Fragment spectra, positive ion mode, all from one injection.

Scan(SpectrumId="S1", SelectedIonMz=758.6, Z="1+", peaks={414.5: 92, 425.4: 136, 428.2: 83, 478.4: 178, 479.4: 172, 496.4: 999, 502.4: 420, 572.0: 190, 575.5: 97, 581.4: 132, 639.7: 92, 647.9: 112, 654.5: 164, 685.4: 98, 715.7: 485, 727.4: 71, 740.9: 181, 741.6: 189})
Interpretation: Best ion formula, uncertain: C42H81NO8P+. The call may need more than this one scan. Elutes at 2122 s. CE 35.

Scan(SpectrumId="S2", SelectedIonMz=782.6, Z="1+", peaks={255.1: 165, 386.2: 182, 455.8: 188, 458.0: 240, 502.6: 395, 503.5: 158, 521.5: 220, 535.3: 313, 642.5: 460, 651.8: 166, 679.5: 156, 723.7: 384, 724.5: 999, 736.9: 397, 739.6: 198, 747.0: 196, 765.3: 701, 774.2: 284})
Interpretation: Best ion formula, uncertain: C44H81NO8P+. The call may need more than this one scan. Elutes at 2129 s. CE 35.

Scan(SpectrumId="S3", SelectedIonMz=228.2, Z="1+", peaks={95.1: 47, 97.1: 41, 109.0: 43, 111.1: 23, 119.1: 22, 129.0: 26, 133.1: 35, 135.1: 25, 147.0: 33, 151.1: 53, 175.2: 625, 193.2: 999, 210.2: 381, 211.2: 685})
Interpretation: Best ion formula, uncertain: C13H26NO2+. The call may need more than this one scan. Elutes at 2148 s. CE 35.

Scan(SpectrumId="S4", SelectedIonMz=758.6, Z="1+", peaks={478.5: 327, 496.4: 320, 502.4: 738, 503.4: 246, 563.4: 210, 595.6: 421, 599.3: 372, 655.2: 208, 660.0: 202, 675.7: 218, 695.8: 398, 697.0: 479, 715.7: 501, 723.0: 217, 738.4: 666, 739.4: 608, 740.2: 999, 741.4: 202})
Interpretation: Best ion formula, uncertain: C42H81NO8P+. The call may need more than this one scan. Elutes at 2128 s. CE 35.

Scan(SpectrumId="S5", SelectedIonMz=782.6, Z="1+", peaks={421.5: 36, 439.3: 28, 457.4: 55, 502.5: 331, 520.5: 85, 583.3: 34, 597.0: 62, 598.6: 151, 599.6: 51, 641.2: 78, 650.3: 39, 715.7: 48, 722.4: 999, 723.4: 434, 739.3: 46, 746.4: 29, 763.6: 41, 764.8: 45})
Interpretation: Best ion formula, uncertain: C44H81NO8P+. The call may need more than this one scan. Elutes at 2126 s. CE 35.

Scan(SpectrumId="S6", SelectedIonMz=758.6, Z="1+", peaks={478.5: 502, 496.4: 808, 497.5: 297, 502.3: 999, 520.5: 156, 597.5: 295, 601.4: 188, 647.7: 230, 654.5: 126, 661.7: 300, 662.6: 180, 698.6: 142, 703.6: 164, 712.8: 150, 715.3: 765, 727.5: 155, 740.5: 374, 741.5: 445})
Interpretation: Best ion formula, uncertain: C42H81NO8P+. The call may need more than this one scan. Elutes at 2118 s. CE 35.

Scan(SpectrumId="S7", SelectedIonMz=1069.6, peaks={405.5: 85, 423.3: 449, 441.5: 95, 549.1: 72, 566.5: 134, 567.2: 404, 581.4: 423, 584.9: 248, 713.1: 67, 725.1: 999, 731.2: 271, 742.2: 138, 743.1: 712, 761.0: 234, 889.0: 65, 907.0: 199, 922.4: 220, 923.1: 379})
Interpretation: Best ion formula, uncertain: C54H85O21+. The call may need more than this one scan. Elutes at 2135 s. CE 35.

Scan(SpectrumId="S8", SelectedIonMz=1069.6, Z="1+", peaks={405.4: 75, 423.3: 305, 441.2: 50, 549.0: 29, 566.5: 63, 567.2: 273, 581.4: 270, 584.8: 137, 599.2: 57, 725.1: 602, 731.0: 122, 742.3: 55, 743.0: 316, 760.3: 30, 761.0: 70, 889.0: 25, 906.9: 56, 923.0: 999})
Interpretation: Best ion formula, uncertain: C54H85O21+. The call may need more than this one scan. Elutes at 2149 s. CE 35.

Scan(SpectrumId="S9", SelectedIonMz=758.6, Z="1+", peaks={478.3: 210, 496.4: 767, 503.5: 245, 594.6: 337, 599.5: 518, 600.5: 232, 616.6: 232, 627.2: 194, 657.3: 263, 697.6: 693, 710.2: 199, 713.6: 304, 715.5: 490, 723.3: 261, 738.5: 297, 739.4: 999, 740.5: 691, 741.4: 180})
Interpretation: Best ion formula, uncertain: C42H81NO8P+. The call may need more than this one scan. Elutes at 2121 s. CE 35.

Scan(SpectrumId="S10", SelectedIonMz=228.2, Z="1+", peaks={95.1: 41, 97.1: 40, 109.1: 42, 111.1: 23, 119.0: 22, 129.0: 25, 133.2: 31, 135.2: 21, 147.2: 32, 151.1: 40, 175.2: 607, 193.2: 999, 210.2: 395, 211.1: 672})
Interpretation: Best ion formula, uncertain: C13H26NO2+. The call may need more than this one scan. Elutes at 2153 s. CE 35.

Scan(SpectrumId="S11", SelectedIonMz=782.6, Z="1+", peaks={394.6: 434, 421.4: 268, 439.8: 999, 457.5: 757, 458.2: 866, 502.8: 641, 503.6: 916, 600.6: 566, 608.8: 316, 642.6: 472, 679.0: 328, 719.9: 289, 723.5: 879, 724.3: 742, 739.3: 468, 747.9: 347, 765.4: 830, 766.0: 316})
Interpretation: Best ion formula, uncertain: C44H81NO8P+. The call may need more than this one scan. Elutes at 2120 s. CE 35.

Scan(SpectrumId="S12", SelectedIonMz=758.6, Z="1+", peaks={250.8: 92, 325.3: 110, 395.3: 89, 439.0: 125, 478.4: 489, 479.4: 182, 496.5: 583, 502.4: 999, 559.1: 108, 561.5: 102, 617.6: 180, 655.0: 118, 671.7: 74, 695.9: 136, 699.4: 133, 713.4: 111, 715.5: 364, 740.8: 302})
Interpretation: Best ion formula, uncertain: C42H81NO8P+. The call may need more than this one scan. Elutes at 2120 s. CE 35.

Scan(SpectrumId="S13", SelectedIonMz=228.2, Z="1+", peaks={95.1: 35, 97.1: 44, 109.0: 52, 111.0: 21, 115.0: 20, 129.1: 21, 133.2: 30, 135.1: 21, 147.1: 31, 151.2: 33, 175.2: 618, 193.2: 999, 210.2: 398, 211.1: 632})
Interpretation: Best ion formula, uncertain: C13H26NO2+. The call may need more than this one scan. Elutes at 2150 s. CE 35.

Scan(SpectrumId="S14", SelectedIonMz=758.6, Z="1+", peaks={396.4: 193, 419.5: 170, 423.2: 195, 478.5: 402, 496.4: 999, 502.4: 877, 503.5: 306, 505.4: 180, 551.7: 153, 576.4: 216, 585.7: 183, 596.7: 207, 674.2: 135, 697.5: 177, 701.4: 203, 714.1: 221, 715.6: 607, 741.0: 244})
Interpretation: Best ion formula, uncertain: C42H81NO8P+. The call may need more than this one scan. Elutes at 2131 s. CE 35.

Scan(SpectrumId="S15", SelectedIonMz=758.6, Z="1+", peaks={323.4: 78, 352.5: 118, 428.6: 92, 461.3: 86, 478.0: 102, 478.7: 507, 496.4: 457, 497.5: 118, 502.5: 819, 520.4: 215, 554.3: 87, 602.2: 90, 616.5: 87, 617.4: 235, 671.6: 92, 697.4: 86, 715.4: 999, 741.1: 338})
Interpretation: Best ion formula, uncertain: C42H81NO8P+. The call may need more than this one scan. Elutes at 2116 s. CE 35.

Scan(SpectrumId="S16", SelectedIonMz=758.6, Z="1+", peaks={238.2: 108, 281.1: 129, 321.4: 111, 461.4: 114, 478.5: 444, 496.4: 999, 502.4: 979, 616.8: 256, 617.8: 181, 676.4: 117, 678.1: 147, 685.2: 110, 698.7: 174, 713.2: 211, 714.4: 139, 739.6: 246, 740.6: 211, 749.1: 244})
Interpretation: Best ion formula, uncertain: C42H81NO8P+. The call may need more than this one scan. Elutes at 2133 s. CE 35.

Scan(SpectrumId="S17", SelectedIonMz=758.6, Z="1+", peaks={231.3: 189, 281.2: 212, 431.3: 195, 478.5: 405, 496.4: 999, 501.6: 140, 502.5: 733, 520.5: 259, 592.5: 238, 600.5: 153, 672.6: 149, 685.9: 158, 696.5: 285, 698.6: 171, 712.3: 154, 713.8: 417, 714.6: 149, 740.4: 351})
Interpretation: Best ion formula, uncertain: C42H81NO8P+. The call may need more than this one scan. Elutes at 2136 s. CE 35.

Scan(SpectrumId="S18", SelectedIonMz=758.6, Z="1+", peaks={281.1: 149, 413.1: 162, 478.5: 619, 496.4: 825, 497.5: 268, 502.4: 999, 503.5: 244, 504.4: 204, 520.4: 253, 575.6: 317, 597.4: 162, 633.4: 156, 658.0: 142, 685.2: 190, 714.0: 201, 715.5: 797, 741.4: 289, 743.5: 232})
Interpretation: Best ion formula, uncertain: C42H81NO8P+. The call may need more than this one scan. Elutes at 2129 s. CE 35.

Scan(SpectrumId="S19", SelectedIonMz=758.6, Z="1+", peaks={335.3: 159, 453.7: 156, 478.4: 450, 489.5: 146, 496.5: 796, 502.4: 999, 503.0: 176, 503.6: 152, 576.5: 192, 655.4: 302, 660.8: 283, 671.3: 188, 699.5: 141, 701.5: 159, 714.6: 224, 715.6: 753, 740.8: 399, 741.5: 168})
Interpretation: Best ion formula, uncertain: C42H81NO8P+. The call may need more than this one scan. Elutes at 2124 s. CE 35.

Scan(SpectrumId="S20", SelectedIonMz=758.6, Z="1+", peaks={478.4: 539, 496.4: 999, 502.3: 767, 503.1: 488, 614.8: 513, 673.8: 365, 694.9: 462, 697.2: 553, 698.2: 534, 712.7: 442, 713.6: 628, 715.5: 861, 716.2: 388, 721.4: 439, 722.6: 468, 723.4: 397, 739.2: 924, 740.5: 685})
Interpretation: Best ion formula, uncertain: C42H81NO8P+. The call may need more than this one scan. Elutes at 2130 s. CE 35.

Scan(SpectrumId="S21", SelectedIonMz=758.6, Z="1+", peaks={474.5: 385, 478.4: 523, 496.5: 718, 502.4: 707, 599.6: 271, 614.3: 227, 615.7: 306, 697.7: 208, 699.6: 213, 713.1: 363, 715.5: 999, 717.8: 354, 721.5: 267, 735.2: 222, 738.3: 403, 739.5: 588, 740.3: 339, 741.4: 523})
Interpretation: Best ion formula, uncertain: C42H81NO8P+. The call may need more than this one scan. Elutes at 2126 s. CE 35.

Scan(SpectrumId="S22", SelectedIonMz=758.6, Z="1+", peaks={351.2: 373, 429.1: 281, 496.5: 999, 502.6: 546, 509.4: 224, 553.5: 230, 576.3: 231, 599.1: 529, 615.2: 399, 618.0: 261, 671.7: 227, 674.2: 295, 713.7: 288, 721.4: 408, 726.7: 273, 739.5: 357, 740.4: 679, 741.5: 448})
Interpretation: Best ion formula, uncertain: C42H81NO8P+. The call may need more than this one scan. Elutes at 2119 s. CE 35.

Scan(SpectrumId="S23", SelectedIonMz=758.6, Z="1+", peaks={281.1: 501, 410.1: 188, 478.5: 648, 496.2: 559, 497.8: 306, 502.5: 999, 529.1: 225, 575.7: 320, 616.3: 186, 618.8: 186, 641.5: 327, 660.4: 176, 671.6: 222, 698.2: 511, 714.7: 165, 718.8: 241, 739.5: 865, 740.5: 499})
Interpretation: Best ion formula, uncertain: C42H81NO8P+. The call may need more than this one scan. Elutes at 2117 s. CE 35.

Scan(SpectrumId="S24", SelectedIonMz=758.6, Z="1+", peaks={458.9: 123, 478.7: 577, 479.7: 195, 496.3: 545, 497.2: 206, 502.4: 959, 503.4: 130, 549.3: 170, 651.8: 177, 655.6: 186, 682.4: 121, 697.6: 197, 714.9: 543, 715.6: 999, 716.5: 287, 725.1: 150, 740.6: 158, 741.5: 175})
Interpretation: Best ion formula, uncertain: C42H81NO8P+. The call may need more than this one scan. Elutes at 2127 s. CE 35.

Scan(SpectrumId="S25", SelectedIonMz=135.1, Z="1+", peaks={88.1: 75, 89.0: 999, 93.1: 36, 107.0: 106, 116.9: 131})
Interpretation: Best ion formula, uncertain: C7H7N2O+. The call may need more than this one scan. Elutes at 2127 s. CE 35.

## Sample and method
Listed for the study as a whole: Medicago truncatula, blank sample
Instrument: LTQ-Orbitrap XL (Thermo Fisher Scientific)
Sample metadata: organism: Medicago truncatula; treatment: 15N-labeled; cultivar: Jemalong A17
Project: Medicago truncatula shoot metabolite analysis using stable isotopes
